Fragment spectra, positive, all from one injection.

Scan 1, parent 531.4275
85.064|1%; 171.139|74% = C10H19O2+; 172.144|12%; 198.860|1%; 199.171|42% = C12H23O2+; 200.177|7%; 213.892|1%; 227.202|40% = C14H27O2+; 228.205|3%; 254.855|1%; 255.234|100% = C16H31O2+; 256.238|20%; 257.233|2%; 511.479|1%
What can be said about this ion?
Best ion formula, uncertain: C30H59O7+. Elutes at 7.7 min.
Structure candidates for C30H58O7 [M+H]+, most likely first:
  CCCCCCCCCCCC(=O)OCCOCCOCCOCCOC(=O)CCCCCCCCC, p=48%
  other, p=52%

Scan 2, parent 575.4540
95.086|1%; 171.139|45% = C10H19O2+; 172.144|6%; 199.171|86% = C12H23O2+; 200.175|8%; 227.202|100% = C14H27O2+; 228.206|12%; 229.205|1%; 255.233|48% = C16H31O2+; 256.237|5%
Best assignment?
Best ion formula, uncertain: C32H63O8+. Elutes at 7.5 min.
Structure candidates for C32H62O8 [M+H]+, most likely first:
  CCCCCCCCCCCCCC(=O)OCCOCCOCCOCCOCCOC(=O)CCCCCCC (in silico), p=16%
  other, p=84%

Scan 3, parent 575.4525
81.072|4%; 85.103|2%; 95.087|1%; 109.103|2%; 171.139|93% = C10H19O2+; 172.142|9%; 199.171|60% = C12H23O2+; 200.174|10%; 227.203|65% = C14H27O2+; 228.205|9%; 255.234|100% = C16H31O2+; 256.238|12%; 257.243|2%
What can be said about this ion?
Best ion formula, uncertain: C32H63O8+. Elutes at 7.5 min.
Structure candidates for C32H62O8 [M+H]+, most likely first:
  CCCCCCCCCCCCCC(=O)OCCOCCOCCOCCOCCOC(=O)CCCCCCC (in silico), p=16%
  other, p=84%

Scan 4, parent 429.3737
97.101|7% = C7H13+; 119.087|3%; 120.094|3%; 135.081|6% = C9H11O+; 136.087|10%; 137.096|20% = C9H13O+; 137.134|6% = C10H17+; 142.079|4%; 144.059|5%; 149.097|10% = C10H13O+; 151.079|3%; 157.088|4%; 159.115|8%; 161.094|6%; 162.070|3%; 163.113|9% = C11H15O+; 164.084|12% = C10H12O2+•; 164.163|4%; 165.092|100% = C10H13O2+; 166.097|6%; 173.097|7% = C12H13O+; 175.119|4%; 177.092|11% = C11H13O2+; 180.187|3%; 188.112|3%; 191.107|15% = C12H15O2+; 205.121|8%; 206.131|3%; 215.141|7%; 233.155|5% = C15H21O2+ (loss of C14H28); 317.249|4% = C21H33O2+ (loss of C8H16); 373.308|4%; 401.341|4%; 427.341|3%; 427.393|30%; 429.373|76% = C29H49O2+ (precursor)
What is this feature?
Likely formula C29H48O2 ([M+H]+, ion C29H49O2+). Likely class: Prenol lipids. Elutes at 9.1 min.
Structure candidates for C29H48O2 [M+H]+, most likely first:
  CC(C)=CCCC(C)CCCC(C)CCCC1(C)CCc2c(C)c(O)c(C)c(C)c2O1, p=28%
  Cc1c(C)c2c(c(C)c1O)CCC(C)(CCCC(C)CCCC(C)CCC1CC1C)O2, p=3%
  other, p=69%

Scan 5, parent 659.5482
95.085|1%; 199.172|1%; 227.202|100% = C14H27O2+; 228.206|13%; 255.233|84% = C16H31O2+; 256.237|12%; 257.239|1%; 283.265|93% = C18H35O2+; 284.268|20%; 285.268|1%; 311.294|2%
Best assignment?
Best ion formula, uncertain: C38H75O8+. Another ion of the same compound would help confirm this. Elutes at 8.9 min.

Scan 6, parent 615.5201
81.069|2%; 83.085|2%; 97.103|2%; 109.103|2%; 110.107|2%; 161.032|1%; 173.138|1%; 179.188|3%; 199.171|10% = C12H23O2+; 206.956|2%; 212.179|3%; 226.893|1%; 227.123|1%; 227.202|100% = C14H27O2+; 227.770|1%; 228.199|7%; 229.206|1%; 234.983|1%; 255.233|45% = C16H31O2+; 256.236|10%; 256.904|1%; 264.254|2%; 280.258|1%; 283.265|91% = C18H35O2+; 284.272|14%; 285.266|3%; 305.297|2%; 311.296|8% = C20H39O2+; 405.393|2%; 421.444|2%; 459.267|2%; 509.212|2%; 573.376|2%; 612.583|5%; 613.351|3%; 613.585|2%
What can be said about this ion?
Best ion formula, uncertain: C36H71O7+. Elutes at 9.1 min.
Structure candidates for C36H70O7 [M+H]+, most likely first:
  CCCCCCCCCCCCCCCC(=O)OCCOCCOCCOCCOC(=O)CCCCCCCCCCC, p=43%
  other, p=57%

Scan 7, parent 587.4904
199.172|5%; 227.203|91% = C14H27O2+; 228.206|12%; 229.208|1%; 255.234|100% = C16H31O2+; 256.238|15%; 257.238|1%; 283.266|5% = C18H35O2+
Best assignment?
Best ion formula, uncertain: C34H67O7+. Elutes at 8.6 min.

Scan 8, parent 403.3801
83.087|5% = C6H11+; 85.100|11%; 89.060|100%; 90.066|2%; 97.101|2%; 99.115|6%; 105.069|2%; 107.070|4%; 109.105|2%; 111.024|3%; 113.135|5%; 127.144|2%; 128.041|2%; 133.087|25%; 146.058|2%; 151.097|44% = C6H15O4+; 152.102|5%; 153.105|5%; 155.165|3%; 169.195|2%; 173.132|2%; 227.200|8%; 229.180|2%; 259.237|3%; 297.322|2%; 313.296|3%; 316.302|2%; 362.175|2%; 368.347|3%; 401.389|2%; 403.380|3% = C24H51O4+ (precursor)
Identity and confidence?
Likely formula C24H50O4 ([M+H]+, ion C24H51O4+). This scan alone may not settle the call. Elutes at 7.4 min.
Structure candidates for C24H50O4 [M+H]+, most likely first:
  2-[2-(2-octadecoxyethoxy)ethoxy]ethanol, CCCCCCCCCCCCCCCCCCOCCOCCOCCO, p=31%
  other, p=69%

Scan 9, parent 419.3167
85.101|21% = C6H13+; 86.104|3%; 99.041|2%; 121.102|3%; 122.033|4%; 123.118|2%; 127.151|7%; 133.098|6%; 149.024|100% = C8H5O3+; 149.127|1%; 150.028|7%; 151.040|4%; 151.149|3%; 154.060|3%; 167.036|10%; 167.170|1%; 169.164|3%; 227.201|28% = C14H27O2+ (loss of C12H16O2); 311.307|5%; 312.299|2%; 346.263|2%; 369.364|3%; 417.319|7%
What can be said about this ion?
Likely formula C26H42O4 ([M+H]+, ion C26H43O4+). Likely class: Benzene and substituted derivatives. Elutes at 7.9 min.
Structure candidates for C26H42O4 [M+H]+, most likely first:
  Diisononyl phthalate, CC(C)CCCCCCOC(=O)c1ccccc1C(=O)OCCCCCCC(C)C, p=29%
  Octyl decyl phthalate, CCCCCCCCCCOC(=O)c1ccccc1C(=O)OCCCCCCCC, p=7%
  Dinonyl phthalate, CCCCCCCCCOC(=O)c1ccccc1C(=O)OCCCCCCCCC, p=5%
  bis(2-ethylheptyl) benzene-1,2-dicarboxylate, CCCCCC(CC)COC(=O)c1ccccc1C(=O)OCC(CC)CCCCC, p=4%
  2-(16-methylheptadecoxycarbonyl)benzoic acid, CC(C)CCCCCCCCCCCCCCCOC(=O)c1ccccc1C(=O)O, p=4%
  other, p=51%

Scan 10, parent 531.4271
83.087|1%; 85.100|1%; 95.088|1%; 171.140|12% = C10H19O2+; 172.144|2%; 199.171|95% = C12H23O2+; 200.172|12%; 227.202|100% = C14H27O2+; 228.206|14%; 255.233|15% = C16H31O2+; 256.237|3%
Annotation?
Best ion formula, uncertain: C30H59O7+. Elutes at 7.6 min.
Structure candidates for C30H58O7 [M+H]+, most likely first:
  CCCCCCCCCCCC(=O)OCCOCCOCCOCCOC(=O)CCCCCCCCC, p=48%
  other, p=52%

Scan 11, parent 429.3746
107.088|2%; 109.100|3%; 123.079|3%; 135.082|6%; 137.098|4% = C9H13O+; 139.074|4%; 145.068|3%; 147.119|3%; 149.097|7% = C10H13O+; 151.075|5%; 159.114|2%; 161.063|3%; 161.096|3% = C11H13O+; 163.076|3%; 163.114|6%; 165.093|78% = C10H13O2+; 166.095|11%; 172.094|4%; 173.097|4% = C12H13O+; 175.111|7%; 177.093|9% = C11H13O2+; 179.108|4% = C11H15O2+; 189.131|3%; 191.108|12% = C12H15O2+; 201.126|3%; 205.124|15% = C13H17O2+; 206.129|3%; 219.142|3%; 233.154|5% = C15H21O2+ (loss of C14H28); 275.200|6% = C18H27O2+ (loss of C11H22); 289.222|3%; 303.238|5%; 317.247|3%; 359.298|3%; 427.392|3%; 429.374|100% = C29H49O2+ (precursor)
Identity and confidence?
Best ion formula, uncertain: C29H49O2+. Elutes at 8.2 min.

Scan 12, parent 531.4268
81.072|2%; 85.102|2%; 95.086|2%; 109.101|1%; 171.139|59% = C10H19O2+; 172.143|5%; 199.170|92% = C12H23O2+; 200.174|10%; 201.176|2%; 227.202|100% = C14H27O2+; 228.206|14%; 255.138|1%; 255.233|59% = C16H31O2+; 256.235|8%; 365.344|1%
Best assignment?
Best ion formula, uncertain: C30H59O7+. Elutes at 7.6 min.
Structure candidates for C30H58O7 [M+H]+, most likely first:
  CCCCCCCCCCCC(=O)OCCOCCOCCOCCOC(=O)CCCCCCCCC, p=48%
  other, p=52%

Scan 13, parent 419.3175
79.055|5% = C6H7+; 83.086|3%; 85.102|37% = C6H13+; 89.059|4%; 93.071|4%; 95.083|2%; 99.077|3%; 121.027|9%; 123.116|3%; 127.149|8% = C9H19+; 129.072|4% = C10H9+; 149.025|100% = C8H5O3+; 150.029|10%; 167.036|10% = C8H7O4+; 189.074|3%; 190.086|3%; 191.094|4%; 192.092|2%; 201.132|3%; 217.181|3%; 227.201|9% = C14H27O2+ (loss of C12H16O2); 228.208|8%; 241.162|2%; 287.269|2%; 293.177|4%; 299.279|2%; 369.352|1%
Best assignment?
Likely formula C26H42O4 ([M+H]+, ion C26H43O4+). Likely class: Benzene and substituted derivatives. Elutes at 7.9 min.
Structure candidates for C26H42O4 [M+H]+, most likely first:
  Diisononyl phthalate, CC(C)CCCCCCOC(=O)c1ccccc1C(=O)OCCCCCCC(C)C, p=30%
  Bis(3,5,5-trimethylhexyl) phthalate, CC(CCOC(=O)c1ccccc1C(=O)OCCC(C)CC(C)(C)C)CC(C)(C)C, p=6%
  Dinonyl phthalate, CCCCCCCCCOC(=O)c1ccccc1C(=O)OCCCCCCCCC, p=5%
  other, p=59%

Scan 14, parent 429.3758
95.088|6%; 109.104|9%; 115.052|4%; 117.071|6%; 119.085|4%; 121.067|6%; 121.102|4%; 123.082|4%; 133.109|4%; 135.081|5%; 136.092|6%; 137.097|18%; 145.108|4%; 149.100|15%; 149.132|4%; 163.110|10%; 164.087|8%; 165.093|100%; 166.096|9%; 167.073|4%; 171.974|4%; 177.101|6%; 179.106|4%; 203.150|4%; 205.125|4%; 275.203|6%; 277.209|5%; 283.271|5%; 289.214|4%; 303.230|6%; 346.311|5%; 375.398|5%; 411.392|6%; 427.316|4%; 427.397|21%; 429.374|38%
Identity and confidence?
Ion formula C29H49O2+; adduct and structure open. This scan alone may not settle the call. Much of the strong signal is not assigned to this ion. Elutes at 9.1 min.

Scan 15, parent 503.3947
85.100|1%; 109.104|2%; 171.139|91% = C10H19O2+; 172.142|7%; 199.170|9% = C12H23O2+; 200.176|1%; 227.202|100% = C14H27O2+; 228.205|13%; 229.208|1%
Which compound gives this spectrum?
[M+H]+ of C28H54O7; a weak lead is CCCCCCCCCCCC(=O)OCCOCCOCCOCCOC(=O)CCCCCCC or something close to it. Elutes at 7.1 min.
Structure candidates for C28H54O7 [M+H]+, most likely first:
  CCCCCCCCCCCC(=O)OCCOCCOCCOCCOC(=O)CCCCCCC, p=67%
  other, p=33%

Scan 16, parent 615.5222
85.100|3%; 89.060|1%; 109.101|2%; 111.084|1%; 133.086|2%; 199.176|3%; 227.203|70% = C14H27O2+; 228.214|9%; 255.233|82% = C16H31O2+; 256.235|6%; 257.238|2%; 283.265|100% = C18H35O2+; 283.341|1%; 284.268|15%; 285.272|1%; 303.274|2%; 305.300|1%; 307.311|2%; 308.296|1%; 406.410|1%; 515.312|1%; 573.359|1%; 598.543|1%; 612.526|1%; 612.588|2%; 613.336|3%; 613.436|1%; 613.598|2%
Identity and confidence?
Best ion formula, uncertain: C36H71O7+. Elutes at 9.1 min.
Structure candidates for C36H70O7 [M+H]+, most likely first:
  CCCCCCCCCCCCCCCC(=O)OCCOCCOCCOCCOC(=O)CCCCCCCCCCC, p=43%
  other, p=57%

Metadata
Organism: Homo sapiens
Acquired on: maXis
Extract: 90% ethanol
Material: feces (swab extract)
Data set: AMG 500 09202016
